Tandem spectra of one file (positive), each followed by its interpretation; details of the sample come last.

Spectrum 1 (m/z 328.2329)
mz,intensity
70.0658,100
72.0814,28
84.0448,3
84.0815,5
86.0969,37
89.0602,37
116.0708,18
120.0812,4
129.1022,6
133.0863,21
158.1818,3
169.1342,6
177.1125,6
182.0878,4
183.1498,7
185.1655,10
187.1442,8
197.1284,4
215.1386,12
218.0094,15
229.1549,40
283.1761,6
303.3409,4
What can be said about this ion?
Ion formula C14H34NO7+; adduct and structure open. This scan alone may not settle the call. Estimated probability 0.95. tR 183 s.
Peak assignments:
  283.1761 C12H27O7+ (C2H7N lost)
  177.1125 C8H17O4+ (C6H17NO3 lost)
  133.0863 C6H13O3+ (C8H21NO4 lost)
  89.0602 C4H9O2+

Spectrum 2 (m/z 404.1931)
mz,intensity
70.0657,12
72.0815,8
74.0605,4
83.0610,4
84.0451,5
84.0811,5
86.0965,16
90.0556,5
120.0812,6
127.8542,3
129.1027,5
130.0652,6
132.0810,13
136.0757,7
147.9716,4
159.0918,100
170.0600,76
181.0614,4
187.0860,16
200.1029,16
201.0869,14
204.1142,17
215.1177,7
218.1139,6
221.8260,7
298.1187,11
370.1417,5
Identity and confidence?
Tentatively CC(NC(=O)C(CCC(N)=O)NC(=O)C(N)Cc1c[nH]c2ccccc12)C(=O)O or a related isomer (C19H25N5O5, [M+H]+). Estimated probability 0.69. tR 176 s.
Candidates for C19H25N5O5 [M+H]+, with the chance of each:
  CC(NC(=O)C(CCC(N)=O)NC(=O)C(N)Cc1c[nH]c2ccccc12)C(=O)O (0.69)
  none of these (0.31)
Peak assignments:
  298.1187 C16H16N3O3+ (C3H10N2O2 lost)
  218.1139 C8H16N3O4+ (C11H10N2O lost)
  215.1177 C13H15N2O+ (C6H11N3O4 lost)
  204.1142 C11H14N3O+
  201.0869 C8H13N2O4+
  200.1029 C8H14N3O3+
  187.0860 C9H9N5+•
  170.0600 C11H8NO+
  159.0918 C10H11N2+
  136.0757 C8H10NO+
  132.0810 C9H10N+
  130.0652 C9H8N+
  129.1027 C6H13N2O+
  120.0812 C8H10N+
  90.0556 C3H8NO2+
  86.0965 C5H12N+
  84.0811 C5H10N+
  84.0451 C4H6NO+
  72.0815 C4H10N+
  70.0657 C4H8N+

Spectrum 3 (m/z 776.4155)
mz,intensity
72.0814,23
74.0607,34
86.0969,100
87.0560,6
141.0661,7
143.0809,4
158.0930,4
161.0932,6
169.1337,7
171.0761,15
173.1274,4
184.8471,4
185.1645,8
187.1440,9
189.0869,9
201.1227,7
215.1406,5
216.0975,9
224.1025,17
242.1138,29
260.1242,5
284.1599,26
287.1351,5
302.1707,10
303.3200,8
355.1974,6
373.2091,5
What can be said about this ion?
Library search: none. No confident formula. By mass alone: 169.1337 C9H17N2O+, 141.0661 C6H9N2O2+, 87.0560 C3H7N2O+, 86.0969 C5H12N+, 74.0607 C3H8NO+, 72.0814 C4H10N+. Often a marker: 86.0969 (leucine or isoleucine immonium); isomers are possible. tR 182 s.

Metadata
Species: Chlorogloeopsis fritschii PCC 6912
MS platform: Q Exactive HF
Extract: solid phase extraction
Setting: shaking flask culture
Material: culture supernatant
Dataset: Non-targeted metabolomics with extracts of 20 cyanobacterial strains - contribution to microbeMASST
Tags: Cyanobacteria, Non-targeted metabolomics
